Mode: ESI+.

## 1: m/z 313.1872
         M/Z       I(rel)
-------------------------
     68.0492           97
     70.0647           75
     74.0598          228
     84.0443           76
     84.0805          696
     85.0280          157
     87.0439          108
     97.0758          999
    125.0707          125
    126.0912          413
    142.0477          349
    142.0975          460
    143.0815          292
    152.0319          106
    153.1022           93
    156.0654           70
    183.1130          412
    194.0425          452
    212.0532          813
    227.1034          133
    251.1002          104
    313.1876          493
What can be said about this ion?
Fragments with one fitting formula: 156.0654 C7H10NO3+, 153.1022 C8H13N2O+, 143.0815 C6H11N2O2+, 142.0975 C6H12N3O+, 126.0912 C7H12NO+, 125.0707 C6H9N2O+, 97.0758 C5H9N2+, 87.0439 C4H7O2+, 85.0280 C4H5O2+, 84.0805 C5H10N+, 84.0443 C4H6NO+, 74.0598 C3H8NO+, 70.0647 C4H8N+, 68.0492 C4H6N+. Possible markers: 84.0805 (lysine or pipecolate immonium). RT = 1.2 min

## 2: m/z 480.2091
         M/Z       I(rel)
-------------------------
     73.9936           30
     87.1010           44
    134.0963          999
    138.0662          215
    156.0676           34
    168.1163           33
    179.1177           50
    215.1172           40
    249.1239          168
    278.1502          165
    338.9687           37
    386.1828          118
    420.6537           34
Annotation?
Tentative formulas, best first: C21H30N5O8+ (score 0.19, explains 77%). Fragments with one fitting formula: 138.0662 C6H8N3O+, 134.0963 C9H12N+. RT = 1.2 min

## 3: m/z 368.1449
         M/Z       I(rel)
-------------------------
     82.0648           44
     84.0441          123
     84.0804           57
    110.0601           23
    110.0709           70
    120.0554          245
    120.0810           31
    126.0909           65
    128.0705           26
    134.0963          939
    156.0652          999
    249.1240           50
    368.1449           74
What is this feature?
Ion C16H22N3O7+, likely [M+H]+ of C16H21N3O7; structure open. Likely class: Carboxylic acids and derivatives. This scan alone may not settle the call. RT = 1.2 min.
Possible structures for C16H21N3O7 [M+H]+ (probability): Phe-Ser-Asp, NC(Cc1ccccc1)C(=O)NC(CO)C(=O)NC(CC(=O)O)C(=O)O, p=0.06; NC(Cc1ccccc1)C(=O)NC(CNC(CC(=O)O)C(=O)O)C(=O)O (in silico), p=0.04; none of these, p=0.90
Assigned peaks: 82.0648 C5H8N+; 84.0441 C4H6NO+; 84.0804 C5H10N+; 110.0709 C5H8N3+; 120.0554 C6H6N3+; 126.0909 C7H12NO+; 134.0963 C9H12N+; 156.0652 C7H10NO3+; 249.1240 C13H17N2O3+; 368.1449 C16H22N3O7+ precursor

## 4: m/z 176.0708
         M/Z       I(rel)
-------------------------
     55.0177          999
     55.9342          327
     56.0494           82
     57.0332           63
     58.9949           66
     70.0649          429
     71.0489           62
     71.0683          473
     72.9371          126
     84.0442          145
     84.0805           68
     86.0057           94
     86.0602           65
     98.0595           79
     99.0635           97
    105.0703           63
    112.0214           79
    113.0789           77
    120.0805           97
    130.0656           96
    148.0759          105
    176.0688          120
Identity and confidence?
Ion C10H10NO2+, likely [M+H]+ of C10H9NO2; structure open. RT = 1.2 min

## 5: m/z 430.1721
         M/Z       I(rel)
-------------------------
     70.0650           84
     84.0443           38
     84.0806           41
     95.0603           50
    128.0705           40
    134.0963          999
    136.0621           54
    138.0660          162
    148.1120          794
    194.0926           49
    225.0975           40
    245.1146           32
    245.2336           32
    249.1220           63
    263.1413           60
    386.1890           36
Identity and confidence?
Tentative formulas, best first: C20H24N5O6+ (score 0.54, explains 93%). Top candidate: [M+H]+ of C20H23N5O6. Under C20H24N5O6+: fragments: 194.0926 C9H12N3O2+, 148.1120 C10H14N+, 138.0660 C6H8N3O+, 136.0621 C5H6N5+, 134.0963 C9H12N+, 128.0705 C6H10NO2+, 95.0603 C5H7N2+, 84.0806 C5H10N+, 70.0650 C4H8N+. RT = 1.2 min

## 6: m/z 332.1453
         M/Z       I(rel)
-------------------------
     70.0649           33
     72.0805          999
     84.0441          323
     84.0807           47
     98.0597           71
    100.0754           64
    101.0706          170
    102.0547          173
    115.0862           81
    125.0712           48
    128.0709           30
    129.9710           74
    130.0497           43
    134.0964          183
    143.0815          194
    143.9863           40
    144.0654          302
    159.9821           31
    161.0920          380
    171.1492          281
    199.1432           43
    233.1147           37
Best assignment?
Ion formula probably C13H22N3O7+. RT = 1.3 min.
Assigned peaks: 72.0805 C4H10N+; 84.0441 C4H6NO+; 84.0807 C5H10N+; 98.0597 C5H8NO+; 100.0754 C5H10NO+; 101.0706 C4H9N2O+; 102.0547 C4H8NO2+; 115.0862 C5H11N2O+; 125.0712 C6H9N2O+; 130.0497 C5H8NO3+; 134.0964 C9H12N+; 143.0815 C6H11N2O2+; 144.0654 C6H10NO3+; 161.0920 C6H13N2O3+; 171.1492 C9H19N2O+; 199.1432 C10H19N2O2+

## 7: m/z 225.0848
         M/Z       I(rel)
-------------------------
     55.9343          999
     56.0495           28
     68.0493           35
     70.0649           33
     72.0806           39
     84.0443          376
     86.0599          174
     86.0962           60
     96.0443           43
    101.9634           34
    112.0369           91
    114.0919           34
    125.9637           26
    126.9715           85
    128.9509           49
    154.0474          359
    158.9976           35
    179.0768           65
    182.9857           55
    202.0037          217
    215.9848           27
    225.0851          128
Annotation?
The ion is C8H14N2NaO4+. This scan alone may not settle the call. Much of the strong signal is not assigned to this ion. RT = 1.3 min

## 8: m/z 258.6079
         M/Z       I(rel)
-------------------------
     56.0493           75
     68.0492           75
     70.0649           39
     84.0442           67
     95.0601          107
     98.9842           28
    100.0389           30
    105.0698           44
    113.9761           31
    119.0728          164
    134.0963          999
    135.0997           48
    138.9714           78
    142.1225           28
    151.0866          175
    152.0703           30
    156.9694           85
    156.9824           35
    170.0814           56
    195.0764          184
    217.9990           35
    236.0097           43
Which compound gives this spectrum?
Fragments with one fitting formula: 56.0493 C3H6N+. RT = 1.3 min

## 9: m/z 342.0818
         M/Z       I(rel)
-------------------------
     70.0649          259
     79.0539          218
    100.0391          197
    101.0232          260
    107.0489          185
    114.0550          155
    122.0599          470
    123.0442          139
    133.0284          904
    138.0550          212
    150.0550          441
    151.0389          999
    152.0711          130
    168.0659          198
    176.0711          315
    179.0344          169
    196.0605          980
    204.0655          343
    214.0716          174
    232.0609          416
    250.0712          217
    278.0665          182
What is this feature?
Ion formula probably C14H16NO9+. RT = 1.4 min.
Assigned peaks: 70.0649 C4H8N+; 79.0539 C6H7+; 100.0391 C4H6NO2+; 101.0232 C4H5O3+; 107.0489 C7H7O+; 114.0550 C5H8NO2+; 122.0599 C7H8NO+; 123.0442 C7H7O2+; 133.0284 C8H5O2+; 138.0550 C7H8NO2+; 150.0550 C8H8NO2+; 151.0389 C8H7O3+; 152.0711 C8H10NO2+; 168.0659 C8H10NO3+; 176.0711 C10H10NO2+; 179.0344 C9H7O4+; 196.0605 C9H10NO4+; 204.0655 C11H10NO3+; 214.0716 C9H12NO5+; 232.0609 C12H10NO4+; 250.0712 C12H12NO5+ (loss of C2H4O4)

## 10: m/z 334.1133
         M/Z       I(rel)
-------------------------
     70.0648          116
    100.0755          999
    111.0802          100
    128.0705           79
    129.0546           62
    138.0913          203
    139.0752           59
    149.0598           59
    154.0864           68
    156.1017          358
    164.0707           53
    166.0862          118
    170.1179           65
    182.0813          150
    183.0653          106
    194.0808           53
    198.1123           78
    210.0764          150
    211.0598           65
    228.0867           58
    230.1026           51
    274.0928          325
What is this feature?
Ion C13H20NO9+, likely [M+H]+ of C13H19NO9; structure open. RT = 1.4 min.
Assigned peaks: 70.0648 C4H8N+; 100.0755 C5H10NO+; 111.0802 C7H11O+; 128.0705 C6H10NO2+; 129.0546 C6H9O3+; 138.0913 C8H12NO+; 139.0752 C8H11O2+; 149.0598 C9H9O2+; 154.0864 C8H12NO2+; 156.1017 C8H14NO2+; 164.0707 C9H10NO2+; 166.0862 C9H12NO2+; 170.1179 C9H16NO2+; 182.0813 C9H12NO3+; 183.0653 C9H11O4+; 194.0808 C10H12NO3+; 198.1123 C10H16NO3+; 210.0764 C10H12NO4+; 211.0598 C10H11O5+; 228.0867 C10H14NO5+; 230.1026 C10H16NO5+

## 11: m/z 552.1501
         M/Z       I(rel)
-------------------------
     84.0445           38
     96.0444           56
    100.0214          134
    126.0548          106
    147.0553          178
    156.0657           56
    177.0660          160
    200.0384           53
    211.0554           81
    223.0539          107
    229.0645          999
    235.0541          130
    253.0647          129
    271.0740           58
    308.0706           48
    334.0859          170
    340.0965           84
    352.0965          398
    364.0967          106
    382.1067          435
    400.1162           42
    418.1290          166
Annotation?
Fragments with one fitting formula: 156.0657 C7H10NO3+, 126.0548 C6H8NO2+, 96.0444 C5H6NO+. RT = 1.4 min

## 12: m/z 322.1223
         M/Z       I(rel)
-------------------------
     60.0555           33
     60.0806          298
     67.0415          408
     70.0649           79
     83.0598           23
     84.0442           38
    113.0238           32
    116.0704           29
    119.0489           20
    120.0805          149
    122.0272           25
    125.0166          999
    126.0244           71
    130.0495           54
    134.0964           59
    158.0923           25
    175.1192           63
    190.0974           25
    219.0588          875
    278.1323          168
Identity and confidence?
Tentative formulas, best first: C15H20N3O3S+ (score 0.82, explains 94%). Top candidate: [M+H]+ of C15H19N3O3S. Under C15H20N3O3S+: peaks explained: 278.1323 C14H20N3OS+, 219.0588 C11H11N2OS+, 134.0964 C9H12N+, 130.0495 C5H8NO3+, 125.0166 C5H5N2S+, 120.0805 C8H10N+, 70.0649 C4H8N+, 60.0806 C3H10N+. Losses from the precursor: CO2 to 278.1323. RT = 1.4 min

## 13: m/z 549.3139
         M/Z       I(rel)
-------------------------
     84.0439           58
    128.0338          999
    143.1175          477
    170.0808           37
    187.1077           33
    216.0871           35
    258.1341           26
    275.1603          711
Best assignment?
The ion at 275.1603 would be the monomer if this is a proton-bound dimer. Fragments with one fitting formula: 143.1175 C7H15N2O+, 128.0338 C5H6NO3+, 84.0439 C4H6NO+. RT = 1.5 min

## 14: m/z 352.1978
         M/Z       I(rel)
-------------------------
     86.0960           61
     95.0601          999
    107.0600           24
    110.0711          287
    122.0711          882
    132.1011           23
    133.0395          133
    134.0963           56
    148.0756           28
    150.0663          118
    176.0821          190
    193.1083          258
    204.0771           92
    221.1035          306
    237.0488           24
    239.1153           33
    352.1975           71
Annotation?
Tentative formulas, best first: C16H26N5O4+ (score 0.50, explains 98%). Top candidate: [M+H]+ of C16H25N5O4. Under C16H26N5O4+: fragments: 221.1035 C10H13N4O2+, 204.0771 C10H10N3O2+, 193.1083 C9H13N4O+, 176.0821 C9H10N3O+, 150.0663 C7H8N3O+, 134.0963 C9H12N+, 133.0395 C7H5N2O+, 122.0711 C6H8N3+, 110.0711 C5H8N3+, 95.0601 C5H7N2+, 86.0960 C5H12N+. RT = 1.5 min

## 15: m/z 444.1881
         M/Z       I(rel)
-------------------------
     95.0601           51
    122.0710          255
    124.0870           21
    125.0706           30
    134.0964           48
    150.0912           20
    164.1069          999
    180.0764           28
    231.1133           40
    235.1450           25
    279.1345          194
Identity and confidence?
Fragments with one fitting formula: 164.1069 C10H14NO+, 122.0710 C6H8N3+, 95.0601 C5H7N2+. RT = 1.6 min

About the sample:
Organism: Amycolatopsis japonicum
Instrument: Orbitrap ID-X
Study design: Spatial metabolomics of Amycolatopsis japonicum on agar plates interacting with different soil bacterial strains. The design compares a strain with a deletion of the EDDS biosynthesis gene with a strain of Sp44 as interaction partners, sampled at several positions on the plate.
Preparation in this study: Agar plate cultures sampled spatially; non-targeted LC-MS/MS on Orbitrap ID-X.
Setting: agar plate
Genotype: EDDS gene deletion mutant
Project: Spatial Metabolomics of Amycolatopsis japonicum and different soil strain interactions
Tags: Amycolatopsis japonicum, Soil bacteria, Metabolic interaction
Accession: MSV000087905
